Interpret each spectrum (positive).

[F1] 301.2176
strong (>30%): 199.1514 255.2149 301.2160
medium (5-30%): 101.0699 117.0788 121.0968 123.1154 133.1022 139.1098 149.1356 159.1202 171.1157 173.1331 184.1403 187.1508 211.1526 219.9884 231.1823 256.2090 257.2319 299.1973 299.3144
Best ion formula, uncertain: C20H29O2+. This scan alone may not settle the call. Observed at 12.2 min.

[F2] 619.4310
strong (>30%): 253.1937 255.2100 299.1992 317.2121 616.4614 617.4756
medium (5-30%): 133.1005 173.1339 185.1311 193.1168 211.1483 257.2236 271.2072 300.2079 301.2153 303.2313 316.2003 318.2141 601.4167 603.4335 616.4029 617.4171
Low-mass fragments fit 133.1005 C10H13+. No confident formula. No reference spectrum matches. Observed at 11.1 min.

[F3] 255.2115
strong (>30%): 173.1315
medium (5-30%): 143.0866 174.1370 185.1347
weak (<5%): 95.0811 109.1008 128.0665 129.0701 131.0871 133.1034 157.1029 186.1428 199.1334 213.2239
Best ion formula, uncertain: C19H27+. Possibly formed in the source. Observed at 11.2 min.

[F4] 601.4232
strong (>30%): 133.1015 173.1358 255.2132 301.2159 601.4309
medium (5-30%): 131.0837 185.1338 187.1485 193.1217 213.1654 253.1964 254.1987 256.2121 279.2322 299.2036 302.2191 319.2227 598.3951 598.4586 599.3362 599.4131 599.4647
Main product ions: 301.2159 C20H29O2+, 279.2322 C18H31O2+, 253.1964 C19H25+, 133.1015 C10H13+. Best ion formula, uncertain: C40H57O4+. Observed at 10.9 min.

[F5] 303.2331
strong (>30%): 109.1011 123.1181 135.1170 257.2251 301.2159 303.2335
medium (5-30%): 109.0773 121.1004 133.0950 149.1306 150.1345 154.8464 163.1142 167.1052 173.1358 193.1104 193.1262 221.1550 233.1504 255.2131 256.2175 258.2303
Composition C20H31O2+; not identified further. Observed at 11.8 min.

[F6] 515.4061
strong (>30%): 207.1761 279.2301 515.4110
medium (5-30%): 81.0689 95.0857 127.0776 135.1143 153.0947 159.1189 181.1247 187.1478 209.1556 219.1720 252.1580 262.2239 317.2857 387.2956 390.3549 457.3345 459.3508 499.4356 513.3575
Best ion formula, uncertain: C33H55O4+. This scan alone may not settle the call. Observed at 11.9 min.

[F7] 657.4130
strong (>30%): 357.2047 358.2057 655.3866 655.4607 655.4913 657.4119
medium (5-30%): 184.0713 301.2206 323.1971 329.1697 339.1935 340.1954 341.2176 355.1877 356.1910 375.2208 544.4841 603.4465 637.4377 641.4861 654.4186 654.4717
Best ion formula, uncertain: C40H58NaO6+. Observed at 11.3 min.

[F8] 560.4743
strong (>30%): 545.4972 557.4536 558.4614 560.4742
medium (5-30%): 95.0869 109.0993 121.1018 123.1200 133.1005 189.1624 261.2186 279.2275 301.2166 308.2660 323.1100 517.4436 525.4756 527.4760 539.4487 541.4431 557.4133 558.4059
Best ion formula, uncertain: C36H63O4+. What was isolated is the M+1 isotope of that ion. Observed at 12.2 min.

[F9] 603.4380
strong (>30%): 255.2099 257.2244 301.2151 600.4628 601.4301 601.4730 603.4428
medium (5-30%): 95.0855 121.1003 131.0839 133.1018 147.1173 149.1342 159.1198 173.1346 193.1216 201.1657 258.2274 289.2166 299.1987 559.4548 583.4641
Best ion formula, uncertain: C40H59O4+. This scan alone may not settle the call. Observed at 11.4 min.

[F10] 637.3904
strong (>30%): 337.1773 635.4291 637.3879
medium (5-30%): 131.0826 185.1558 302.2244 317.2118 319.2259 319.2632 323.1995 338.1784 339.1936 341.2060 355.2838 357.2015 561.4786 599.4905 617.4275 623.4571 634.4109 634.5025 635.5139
No confident formula. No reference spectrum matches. Observed at 11.1 min.

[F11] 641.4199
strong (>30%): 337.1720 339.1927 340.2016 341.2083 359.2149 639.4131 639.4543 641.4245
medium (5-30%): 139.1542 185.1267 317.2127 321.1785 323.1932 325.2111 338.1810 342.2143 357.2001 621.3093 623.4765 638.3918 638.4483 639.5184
No confident formula. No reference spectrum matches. Observed at 11.7 min.

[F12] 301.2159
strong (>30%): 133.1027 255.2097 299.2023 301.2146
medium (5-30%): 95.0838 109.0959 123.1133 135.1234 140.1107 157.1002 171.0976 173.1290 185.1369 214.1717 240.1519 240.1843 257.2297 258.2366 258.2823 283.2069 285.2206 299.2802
Neutral losses: CH2O2 to 255.2097. Assigned ions: 283.2069 C20H27O+, 255.2097 C19H27+. Best ion formula, uncertain: C20H29O2+. Observed at 11.7 min.

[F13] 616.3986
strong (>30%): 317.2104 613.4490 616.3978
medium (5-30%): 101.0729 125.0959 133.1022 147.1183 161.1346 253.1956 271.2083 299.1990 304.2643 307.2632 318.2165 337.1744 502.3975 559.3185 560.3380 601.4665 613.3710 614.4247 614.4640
Neutral losses: C4H8 to 560.3380. Low-mass fragments fit 133.1022 C10H13+. No confident formula. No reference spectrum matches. Observed at 12.1 min.

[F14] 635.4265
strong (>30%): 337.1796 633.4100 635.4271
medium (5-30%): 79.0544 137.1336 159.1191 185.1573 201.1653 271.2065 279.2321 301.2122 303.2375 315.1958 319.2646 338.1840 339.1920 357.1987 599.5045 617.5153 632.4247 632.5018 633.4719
Low-mass fragments fit 79.0544 C6H7+. No confident formula. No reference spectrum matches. Observed at 11.0 min.

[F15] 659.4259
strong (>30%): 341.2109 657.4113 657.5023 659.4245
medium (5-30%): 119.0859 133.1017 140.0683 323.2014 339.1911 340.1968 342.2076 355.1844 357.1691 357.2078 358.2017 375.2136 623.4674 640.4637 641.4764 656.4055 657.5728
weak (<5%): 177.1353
Best ion formula, uncertain: C40H60NaO6+. This scan alone may not settle the call. Observed at 10.7 min.

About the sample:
Organism: Mus musculus
Mass spectrometer: maXis
Study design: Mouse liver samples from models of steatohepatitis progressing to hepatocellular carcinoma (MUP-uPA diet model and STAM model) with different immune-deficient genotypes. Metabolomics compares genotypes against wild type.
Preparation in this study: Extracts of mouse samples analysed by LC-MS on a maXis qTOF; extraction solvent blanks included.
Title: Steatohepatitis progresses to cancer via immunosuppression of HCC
